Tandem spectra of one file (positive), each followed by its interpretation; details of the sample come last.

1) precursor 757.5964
mz 319.226 intensity 0.104, mz 321.236 intensity 0.032, mz 501.354 intensity 0.055 [C29H50NaO5+], mz 529.389 intensity 0.038 [C31H54NaO5+], mz 613.483 intensity 0.046 [C37H66NaO5+],
mz 755.577 intensity 0.042, mz 757.595 intensity 1.000 [precursor]
Result: Ion formula probably C45H82NaO7+. Elutes at 775 s.

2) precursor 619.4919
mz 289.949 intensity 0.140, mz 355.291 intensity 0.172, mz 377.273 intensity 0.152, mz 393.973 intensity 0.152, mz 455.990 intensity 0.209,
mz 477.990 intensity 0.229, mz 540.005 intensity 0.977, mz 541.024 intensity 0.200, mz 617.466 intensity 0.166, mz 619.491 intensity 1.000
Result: Ion formula probably C36H68NaO6+. Much of the strong signal is not assigned to this ion. Elutes at 773 s.

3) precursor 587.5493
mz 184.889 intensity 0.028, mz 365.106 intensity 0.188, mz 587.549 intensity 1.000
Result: Composition C36H72N2NaO2+; not identified further. Another ion of the same compound would help confirm this. Elutes at 787 s.

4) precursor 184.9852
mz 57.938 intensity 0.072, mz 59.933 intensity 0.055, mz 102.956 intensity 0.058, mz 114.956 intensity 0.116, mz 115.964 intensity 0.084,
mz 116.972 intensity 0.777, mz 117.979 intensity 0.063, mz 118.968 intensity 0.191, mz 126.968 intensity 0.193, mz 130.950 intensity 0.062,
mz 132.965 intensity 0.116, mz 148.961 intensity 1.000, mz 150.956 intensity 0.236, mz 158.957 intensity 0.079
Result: Reads as inorganic or metal-containing ion. Elutes at 794 s.

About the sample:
Source given for the study: food metagenome
Instrument: maXis
Material: food and beverage
Extract: ethanol
Method: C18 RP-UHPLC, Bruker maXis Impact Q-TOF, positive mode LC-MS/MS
Study: Global Foodomics dataset 3500
